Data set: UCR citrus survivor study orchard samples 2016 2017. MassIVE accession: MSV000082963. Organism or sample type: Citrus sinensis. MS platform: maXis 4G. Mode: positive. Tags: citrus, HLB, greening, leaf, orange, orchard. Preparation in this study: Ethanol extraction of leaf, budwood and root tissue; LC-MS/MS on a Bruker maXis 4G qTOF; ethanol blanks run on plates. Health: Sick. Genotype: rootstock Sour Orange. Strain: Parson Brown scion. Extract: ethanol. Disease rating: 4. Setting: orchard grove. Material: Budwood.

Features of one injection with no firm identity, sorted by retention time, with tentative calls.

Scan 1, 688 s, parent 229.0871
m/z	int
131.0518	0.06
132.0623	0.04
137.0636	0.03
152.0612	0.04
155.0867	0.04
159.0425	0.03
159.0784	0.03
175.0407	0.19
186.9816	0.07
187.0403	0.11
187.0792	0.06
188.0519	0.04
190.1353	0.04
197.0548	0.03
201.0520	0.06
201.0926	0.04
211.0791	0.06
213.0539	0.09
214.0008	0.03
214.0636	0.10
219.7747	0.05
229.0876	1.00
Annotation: C14H13O3+; most likely C14H12O3 as [M+H]+. No structure assigned.

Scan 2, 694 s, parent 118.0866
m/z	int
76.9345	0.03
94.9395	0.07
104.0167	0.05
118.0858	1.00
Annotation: Ion formula probably C5H12NO2+.

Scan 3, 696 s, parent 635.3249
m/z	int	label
337.1188	0.01
372.4457	0.01
431.1999	0.02	C22H32NaO7+
433.2057	0.03
434.2066	0.02
447.2160	0.04
448.2173	0.02
460.2216	0.03
461.2350	0.02	C29H33O5+
505.2451	0.02	C27H37O9+
519.2372	0.02	C29H36NaO7+
533.2570	0.03	C32H37O7+
534.2455	0.03
535.2645	0.04
546.6315	0.01
561.2873	0.12	C34H41O7+ (CH7NaO2 lost)
562.2882	0.03
563.3018	0.06
564.3058	0.02
569.9412	0.01
621.3198	0.02
635.3223	1.00	C35H48NaO9+ (precursor)
Annotation: Ion formula probably C35H48NaO9+. A better scan would help confirm this.

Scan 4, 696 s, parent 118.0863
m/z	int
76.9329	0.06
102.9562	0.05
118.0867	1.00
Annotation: Ion formula probably C5H12NO2+. A better scan would help confirm this.

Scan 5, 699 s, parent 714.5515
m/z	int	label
191.1754	0.03
233.2262	0.06	C17H29+
250.2527	0.19	C17H32N+
251.2567	0.05
262.2538	1.00	C18H32N+
263.2580	0.24
272.2593	0.04	C16H34NO2+
280.2622	0.14	C18H34NO+
349.1197	0.03
504.4776	0.09	C33H62NO2+
505.4794	0.04
516.4811	0.26	C34H62NO2+
517.4865	0.08
518.4919	0.05	C34H64NO2+
534.4872	0.28	C34H64NO3+
535.4946	0.15
536.4924	0.04
552.5036	0.06
587.4999	0.03
696.5448	0.76	C40H74NO8+ (H2O lost)
697.5453	0.23
698.5499	0.04
Annotation: A weak lead: HexCer 34:2;O3, C40H75NO9, [M+H]+.

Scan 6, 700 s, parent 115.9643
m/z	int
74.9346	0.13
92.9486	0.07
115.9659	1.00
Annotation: Likely inorganic or metal-containing ion. A better scan would help confirm this.

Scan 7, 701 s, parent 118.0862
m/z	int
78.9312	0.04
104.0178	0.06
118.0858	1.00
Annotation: Ion formula probably C5H12NO2+.

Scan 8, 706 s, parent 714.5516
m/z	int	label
94.0671	0.05
122.0951	0.05	C8H12N+
233.2221	0.04
234.2362	0.03
250.2524	0.11	C17H32N+
262.2517	1.00	C18H32N+
263.2571	0.22
264.2577	0.04
272.2645	0.09
280.2641	0.18	C18H34NO+
281.2691	0.06
504.4806	0.05	C33H62NO2+
516.4800	0.20	C34H62NO2+
517.4844	0.07
518.4923	0.04
534.4921	0.36	C34H64NO3+
535.4902	0.10	C38H63O+
552.4982	0.07	C34H66NO4+
696.5381	0.58	C40H74NO8+ (H2O lost)
697.5408	0.24
698.5497	0.04
698.5877	0.04
Annotation: A weak lead: HexCer 34:2;O3, C40H75NO9, [M+H]+.

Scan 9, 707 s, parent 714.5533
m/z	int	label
233.2139	0.10
250.2484	0.07
262.2531	1.00	C18H32N+
263.2531	0.15
264.2591	0.09
272.2574	0.09	C16H34NO2+
282.2858	0.07
302.2831	0.07	C21H36N+
477.7590	0.07
516.4750	0.22	C34H62NO2+
517.4722	0.07	C38H61+
518.4955	0.08	C34H64NO2+
519.4917	0.08	C38H63+
534.4901	0.33	C34H64NO3+
535.5098	0.20	C35H67O3+
538.2510	0.07
573.4939	0.12
587.5129	0.09
588.5156	0.13	C34H70NO6+
696.5479	0.80
697.5635	0.16
698.5463	0.09
Annotation: Probably HexCer 34:2;O3, C40H75NO9, as [M+H]+.

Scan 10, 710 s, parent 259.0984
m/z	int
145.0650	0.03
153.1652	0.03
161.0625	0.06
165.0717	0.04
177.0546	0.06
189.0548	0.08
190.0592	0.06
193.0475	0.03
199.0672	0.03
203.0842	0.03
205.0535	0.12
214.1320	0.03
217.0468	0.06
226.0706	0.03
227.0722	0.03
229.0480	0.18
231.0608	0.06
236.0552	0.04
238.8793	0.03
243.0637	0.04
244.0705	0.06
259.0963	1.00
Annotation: The ion is C15H15O4+. A better scan would help confirm this.

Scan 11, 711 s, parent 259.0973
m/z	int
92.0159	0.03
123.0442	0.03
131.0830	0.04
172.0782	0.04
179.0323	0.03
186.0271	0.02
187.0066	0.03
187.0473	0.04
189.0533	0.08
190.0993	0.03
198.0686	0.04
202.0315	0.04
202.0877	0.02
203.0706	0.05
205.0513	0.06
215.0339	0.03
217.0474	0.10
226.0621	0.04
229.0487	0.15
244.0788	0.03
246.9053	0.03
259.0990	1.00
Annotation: Formula candidates: C15H15O4+ (55% of fragment height). The first would be C15H14O4 as [M+H]+. If C15H15O4+: fragments: 229.0487 C13H9O4+, 217.0474 C12H9O4+, 215.0339 C12H7O4+, 203.0706 C12H11O3+, 189.0533 C11H9O3+, 179.0323 C9H7O4+, 123.0442 C7H7O2+.

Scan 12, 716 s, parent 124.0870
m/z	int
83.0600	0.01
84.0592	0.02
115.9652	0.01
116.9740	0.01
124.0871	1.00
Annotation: The ion is C6H10N3+.

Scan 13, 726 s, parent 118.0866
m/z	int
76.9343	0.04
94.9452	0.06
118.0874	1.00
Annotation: Ion formula probably C5H12NO2+.

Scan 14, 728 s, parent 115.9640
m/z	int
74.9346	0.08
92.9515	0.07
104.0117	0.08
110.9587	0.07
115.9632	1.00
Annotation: Likely inorganic or metal-containing ion. A better scan would help confirm this.

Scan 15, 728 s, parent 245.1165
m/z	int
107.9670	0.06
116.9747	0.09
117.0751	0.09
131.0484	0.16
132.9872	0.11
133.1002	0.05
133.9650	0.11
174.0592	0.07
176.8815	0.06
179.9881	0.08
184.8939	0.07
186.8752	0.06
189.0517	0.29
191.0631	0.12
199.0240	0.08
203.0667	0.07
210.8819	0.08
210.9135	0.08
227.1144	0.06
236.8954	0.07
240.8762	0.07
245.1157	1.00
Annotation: Ion formula probably C15H17O3+.

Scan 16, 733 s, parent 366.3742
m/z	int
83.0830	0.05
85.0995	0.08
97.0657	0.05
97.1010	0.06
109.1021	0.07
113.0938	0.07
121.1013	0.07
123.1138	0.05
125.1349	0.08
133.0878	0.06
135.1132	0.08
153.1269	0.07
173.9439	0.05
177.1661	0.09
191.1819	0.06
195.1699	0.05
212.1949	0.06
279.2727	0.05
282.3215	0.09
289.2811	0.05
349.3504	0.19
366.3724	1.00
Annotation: Ion formula probably C24H48NO+.

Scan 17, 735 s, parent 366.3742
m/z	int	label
81.0688	0.02	C6H9+
83.0862	0.04	C6H11+
86.0590	0.02	C4H8NO+
97.0652	0.01	C6H9O+
97.1018	0.03	C7H13+
109.1021	0.01	C8H13+
111.1150	0.01
114.0948	0.02
121.1013	0.02	C9H13+
125.1342	0.02
128.1063	0.02	C7H14NO+
135.1166	0.01	C10H15+
139.1104	0.01	C9H15O+
139.1470	0.01	C10H19+
142.1222	0.02	C8H16NO+
149.1311	0.01	C11H17+
184.8891	0.01
212.1995	0.02	C13H26NO+
331.3318	0.03
349.3475	0.13	C24H45O+ (NH3 lost)
350.3520	0.02
366.3741	1.00	C24H48NO+ (precursor)
Annotation: Probably FA 24:1 amide, C24H47NO, as [M+H]+.

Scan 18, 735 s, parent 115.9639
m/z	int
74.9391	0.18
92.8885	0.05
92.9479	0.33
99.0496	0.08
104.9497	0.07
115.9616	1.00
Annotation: Likely inorganic or metal-containing ion. A better scan would help confirm this.

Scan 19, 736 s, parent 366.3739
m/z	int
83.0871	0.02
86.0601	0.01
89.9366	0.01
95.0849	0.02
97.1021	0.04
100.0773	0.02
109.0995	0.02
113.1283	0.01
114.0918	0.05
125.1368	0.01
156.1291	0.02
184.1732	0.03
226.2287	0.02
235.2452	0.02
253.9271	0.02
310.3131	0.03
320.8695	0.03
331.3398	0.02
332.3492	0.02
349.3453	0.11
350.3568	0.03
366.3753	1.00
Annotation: Probably FA 24:1 amide, C24H47NO, as [M+H]+.

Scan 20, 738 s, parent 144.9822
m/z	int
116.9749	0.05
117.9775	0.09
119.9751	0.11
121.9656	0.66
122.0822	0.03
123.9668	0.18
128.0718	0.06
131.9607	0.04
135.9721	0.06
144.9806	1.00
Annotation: Likely inorganic or metal-containing ion.

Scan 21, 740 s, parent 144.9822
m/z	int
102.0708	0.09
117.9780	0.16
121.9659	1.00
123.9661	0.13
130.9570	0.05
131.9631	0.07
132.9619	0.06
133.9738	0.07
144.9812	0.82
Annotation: Likely inorganic or metal-containing ion.

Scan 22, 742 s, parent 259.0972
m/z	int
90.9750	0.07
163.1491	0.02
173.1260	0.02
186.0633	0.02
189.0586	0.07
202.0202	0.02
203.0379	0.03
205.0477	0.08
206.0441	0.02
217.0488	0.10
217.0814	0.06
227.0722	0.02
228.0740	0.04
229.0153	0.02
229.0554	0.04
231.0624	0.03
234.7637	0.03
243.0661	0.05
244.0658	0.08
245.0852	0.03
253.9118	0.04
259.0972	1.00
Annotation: Ion formula probably C15H15O4+.
